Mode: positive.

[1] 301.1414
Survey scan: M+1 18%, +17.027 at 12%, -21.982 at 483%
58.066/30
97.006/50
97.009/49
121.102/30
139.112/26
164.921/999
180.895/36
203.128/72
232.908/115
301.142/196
The ion is C16H22NaO4+. Another ion of the same compound would help confirm this. Some main peaks are unassigned, so the spectrum may be mixed. It comes off at 3.6 min. Energy setting: 27.5.

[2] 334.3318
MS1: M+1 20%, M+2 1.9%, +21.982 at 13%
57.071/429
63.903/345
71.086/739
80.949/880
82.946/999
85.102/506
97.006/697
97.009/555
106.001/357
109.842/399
Best ion formula, uncertain: C19H44NO3+. This scan alone may not settle the call. Some main peaks are unassigned, so the spectrum may be mixed. It comes off at 3.6 min. Energy setting: 27.5.

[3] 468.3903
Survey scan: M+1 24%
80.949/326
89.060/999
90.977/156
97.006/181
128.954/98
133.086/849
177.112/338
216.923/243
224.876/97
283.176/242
Ion C24H54NO7+, likely [M+NH4]+ of C24H50O7; structure open. Class: Organooxygen compounds. (p = 0.78). It comes off at 3.6 min. Energy setting: 27.5.
Candidates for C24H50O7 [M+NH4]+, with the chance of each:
  Hexaethylene glycol monododecyl ether, CCCCCCCCCCCCOCCOCCOCCOCCOCCOCCO 0.19
  other 0.81
Peak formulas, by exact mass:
  283.176 C12H27O7+ (loss of C12H27N)

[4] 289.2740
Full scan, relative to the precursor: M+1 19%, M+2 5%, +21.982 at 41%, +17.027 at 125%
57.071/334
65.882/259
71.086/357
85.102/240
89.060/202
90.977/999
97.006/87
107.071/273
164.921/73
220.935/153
Ion C17H37O3+, likely [M+H]+ of C17H36O3; structure open. Some main peaks are unassigned, so the spectrum may be mixed. It comes off at 3.5 min. Energy setting: 27.5.

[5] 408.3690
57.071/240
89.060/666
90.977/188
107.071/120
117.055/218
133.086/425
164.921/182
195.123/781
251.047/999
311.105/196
Best ion formula, uncertain: C22H50NO5+. (p = 0.64) The spectrum may be mixed. It comes off at 3.5 min. Energy setting: 27.5.
Candidates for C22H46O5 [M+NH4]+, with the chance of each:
  2-[2-[2-(2-tetradecoxyethoxy)ethoxy]ethoxy]ethanol, CCCCCCCCCCCCCCOCCOCCOCCOCCO 0.39
  CCCCCCCCCCCCC(C)OCCOCCOCCOCCO (in silico) 0.03
  other 0.58
Peak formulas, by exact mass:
  195.123 C8H19O5+
  117.055 C5H9O3+
  107.071 C4H11O3+
  57.071 C4H9+

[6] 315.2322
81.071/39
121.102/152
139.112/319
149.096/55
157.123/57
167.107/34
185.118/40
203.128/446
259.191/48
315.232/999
The ion is C21H31O2+. This scan alone may not settle the call. (p = 0.98) The spectrum may be mixed. It comes off at 3.6 min. Energy setting: 27.5.
Candidates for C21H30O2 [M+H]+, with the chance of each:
  delta9-Tetrahydrocannabinol, CCCCCc1cc(O)c2c(c1)OC(C)(C)C1CCC(C)=CC21 0.27
  other 0.73
Peak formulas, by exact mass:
  315.232 precursor
  167.107 C10H15O2+ (loss of C11H16)
  157.123 C9H17O2+ (loss of C12H14)
  149.096 C10H13O+ (loss of C11H18O)
  139.112 C9H15O+ (loss of C12H16O)
  121.102 C9H13+ (loss of C12H18O2)
  81.071 C6H9+

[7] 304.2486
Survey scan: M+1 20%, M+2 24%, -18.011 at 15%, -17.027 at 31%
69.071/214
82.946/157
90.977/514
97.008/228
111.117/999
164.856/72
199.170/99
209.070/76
Likely 2,2,4-Trimethyl-1,3-pentadienol diisobutyrate, CC(C)C(=O)OCC(C)(C)C(OC(=O)C(C)C)C(C)C (C16H30O4, [M+NH4]+). Class: Carboxylic acids and derivatives. This scan alone may not settle the call. (p = 0.83). It comes off at 3.5 min. Energy setting: 27.5.
Candidates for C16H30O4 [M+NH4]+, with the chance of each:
  2,2,4-Trimethyl-1,3-pentadienol diisobutyrate, CC(C)C(=O)OCC(C)(C)C(OC(=O)C(C)C)C(C)C 0.83
  other 0.17
Peak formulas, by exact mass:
  199.170 C12H23O2+ (loss of C4H11NO2)
  111.117 C8H15+ (loss of C8H19NO4)
  69.071 C5H9+

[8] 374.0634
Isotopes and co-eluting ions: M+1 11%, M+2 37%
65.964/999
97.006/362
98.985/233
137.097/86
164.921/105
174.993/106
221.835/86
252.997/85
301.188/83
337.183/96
Likely inorganic or metal-containing ion. This scan alone may not settle the call. (p = 0.78). It comes off at 3.5 min. Energy setting: 27.5.

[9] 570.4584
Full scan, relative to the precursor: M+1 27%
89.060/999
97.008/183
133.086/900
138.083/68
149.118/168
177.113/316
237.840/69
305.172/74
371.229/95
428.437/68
Ion C29H64NO9+, likely [M+NH4]+ of C29H60O9; structure open. Class: Organooxygen compounds. (p = 0.89). It comes off at 3.6 min. Energy setting: 27.5.
Candidates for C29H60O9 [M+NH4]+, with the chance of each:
  CCCCCCCCCCCCCOCCOCCOCCOCCOCCOCCOCCOCCO 0.17
  CCCCCCCCCCCC(C)OCCOCCOCCOCCOCCOCCOCCOCCO 0.10
  CCCCCCCCCCOCCOCCOCCOCCOCCOCCOCCOCCOC(C)C 0.05
  CC(C)CCCCCCCCCCOCCOCCOCCOCCOCCOCCOCCOCCO 0.03
  other 0.65
Peak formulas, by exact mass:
  371.229 C16H35O9+ (loss of C13H29N)
  177.113 C8H17O4+
  149.118 C7H17O3+
  133.086 C6H13O3+
  89.060 C4H9O2+

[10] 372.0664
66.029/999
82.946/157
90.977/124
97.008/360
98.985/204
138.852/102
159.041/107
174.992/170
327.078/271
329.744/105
Likely inorganic or metal-containing ion. This scan alone may not settle the call. (p = 0.78) The spectrum may be mixed. It comes off at 3.5 min. Energy setting: 27.5.

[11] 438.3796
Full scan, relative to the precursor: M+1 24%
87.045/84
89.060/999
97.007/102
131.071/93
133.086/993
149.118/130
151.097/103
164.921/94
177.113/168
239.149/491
Ion C23H52NO6+, likely [M+NH4]+ of C23H48O6; structure open. Class: Organooxygen compounds. (p = 0.87). It comes off at 3.6 min. Energy setting: 27.5.
Candidates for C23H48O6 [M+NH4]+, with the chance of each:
  2-[2-[2-[2-(2-tridecoxyethoxy)ethoxy]ethoxy]ethoxy]ethanol, CCCCCCCCCCCCCOCCOCCOCCOCCOCCO 0.13
  CCCCCCCCCCCC(C)OCCOCCOCCOCCOCCO (in silico) 0.08
  CCCCCCCC(CCCCC)OCCOCCOCCOCCOCCO 0.03
  other 0.76
Peak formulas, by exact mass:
  239.149 C10H23O6+ (loss of C13H29N)
  151.097 C6H15O4+
  149.118 C7H17O3+
  131.071 C6H11O3+
  87.045 C4H7O2+

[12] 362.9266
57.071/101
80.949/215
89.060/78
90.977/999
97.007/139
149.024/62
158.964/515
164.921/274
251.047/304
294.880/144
Reads as salt cluster ion (C5H5O10Na6+). (p = 0.94) The spectrum may be mixed. It comes off at 3.6 min. Energy setting: 27.5.

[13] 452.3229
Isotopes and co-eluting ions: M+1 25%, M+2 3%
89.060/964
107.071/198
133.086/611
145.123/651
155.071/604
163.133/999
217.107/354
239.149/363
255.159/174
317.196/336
Likely Bis[2-(2-butoxyethoxy)ethyl] hexandioate, CCCCOCCOCCOC(=O)CCCCC(=O)OCCOCCOCCCC (C22H42O8, [M+NH4]+). (p = 0.72). It comes off at 3.6 min. Energy setting: 27.5.
Candidates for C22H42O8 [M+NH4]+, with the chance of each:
  Bis[2-(2-butoxyethoxy)ethyl] hexandioate, CCCCOCCOCCOC(=O)CCCCC(=O)OCCOCCOCCCC 0.72
  other 0.28
Peak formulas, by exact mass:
  239.149 C10H23O6+
  217.107 C10H17O5+
  163.133 C8H19O3+ (*OCCOCCOCCCC)
  155.071 C8H11O3+
  145.123 C8H17O2+ (*CCOCCOCCCC)
  133.086 C6H13O3+
  107.071 C4H11O3+
  89.060 C4H9O2+

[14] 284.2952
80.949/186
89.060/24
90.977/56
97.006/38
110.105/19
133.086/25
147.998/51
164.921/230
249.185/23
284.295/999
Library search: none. Formula: undetermined. The spectrum may be mixed. It comes off at 3.5 min. Energy setting: 27.5.

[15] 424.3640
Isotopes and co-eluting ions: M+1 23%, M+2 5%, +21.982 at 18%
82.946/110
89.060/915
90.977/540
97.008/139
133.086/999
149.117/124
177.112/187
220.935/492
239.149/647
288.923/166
Tentatively Laureth-5, CCCCCCCCCCCCOCCOCCOCCOCCOCCO or a related isomer (C22H46O6, [M+NH4]+). (p = 0.58). It comes off at 3.6 min. Energy setting: 27.5.
Candidates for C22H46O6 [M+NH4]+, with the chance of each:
  Laureth-5, CCCCCCCCCCCCOCCOCCOCCOCCOCCO 0.58
  CCCCCCCCCCC(C)OCCOCCOCCOCCOCCO 0.11
  other 0.31
Peak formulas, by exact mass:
  239.149 C10H23O6+ (loss of C12H27N)
  149.117 C7H17O3+

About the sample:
MS platform: Thermo Q Exactive Orbitrap
Sample metadata: method: hexane phase; reversed phase C18; positive mode; run type: blank
Data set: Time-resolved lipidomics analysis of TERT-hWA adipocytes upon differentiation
